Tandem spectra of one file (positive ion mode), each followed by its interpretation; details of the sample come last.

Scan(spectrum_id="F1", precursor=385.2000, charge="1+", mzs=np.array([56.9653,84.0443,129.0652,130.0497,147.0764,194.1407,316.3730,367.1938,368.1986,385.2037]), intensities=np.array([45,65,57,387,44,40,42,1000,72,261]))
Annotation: Fragments with one fitting formula: 130.0497 C5H8NO3+, 129.0652 C5H9N2O2+, 84.0443 C4H6NO+. Retention time: 6.7 min.

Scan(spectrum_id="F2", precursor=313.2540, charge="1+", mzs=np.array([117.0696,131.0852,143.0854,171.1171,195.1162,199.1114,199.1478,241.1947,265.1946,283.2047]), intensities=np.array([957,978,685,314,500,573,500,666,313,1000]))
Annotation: Fragments with one fitting formula: 171.1171 C13H15+, 143.0854 C11H11+, 131.0852 C10H11+, 117.0696 C9H9+. Retention time: 6.8 min.

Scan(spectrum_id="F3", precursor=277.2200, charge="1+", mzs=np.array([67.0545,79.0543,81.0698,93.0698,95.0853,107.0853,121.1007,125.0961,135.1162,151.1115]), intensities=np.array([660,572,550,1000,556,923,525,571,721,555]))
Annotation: Fragments with one fitting formula: 67.0545 C5H7+. Retention time: 6.9 min.

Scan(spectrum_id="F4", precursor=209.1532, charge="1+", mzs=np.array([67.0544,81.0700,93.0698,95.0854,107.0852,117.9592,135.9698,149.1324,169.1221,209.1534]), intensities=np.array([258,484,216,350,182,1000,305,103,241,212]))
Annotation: Ion formula probably C13H21O2+. (p = 0.76). Retention time: 7.1 min.
Peak assignments: 67.0544 C5H7+; 81.0700 C6H9+; 93.0698 C7H9+; 95.0854 C7H11+; 107.0852 C8H11+; 149.1324 C11H17+ (loss of C2H4O2); 169.1221 C10H17O2+ (loss of C3H4); 209.1534 C13H21O2+ precursor

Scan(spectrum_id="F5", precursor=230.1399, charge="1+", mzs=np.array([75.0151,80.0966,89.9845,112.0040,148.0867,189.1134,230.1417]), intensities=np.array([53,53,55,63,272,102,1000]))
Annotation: Fragments with one fitting formula: 148.0867 C8H10N3+. Ranked ion formulas (unconfirmed): C12H16N5+, score 0.11. Retention time: 8.9 min.

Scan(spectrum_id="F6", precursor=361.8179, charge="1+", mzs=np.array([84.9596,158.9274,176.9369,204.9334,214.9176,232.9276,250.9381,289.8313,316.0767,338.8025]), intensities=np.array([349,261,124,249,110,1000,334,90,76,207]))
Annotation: Likely inorganic or metal-containing ion. (p = 0.80). Retention time: 11.9 min.

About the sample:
Species: Mus musculus
Mass spectrometer: Q Exactive
Preparation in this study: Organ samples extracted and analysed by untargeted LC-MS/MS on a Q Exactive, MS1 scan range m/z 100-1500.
Material: heart
Sex: female
Data set: ABX 3D Mouse Plates 22-28
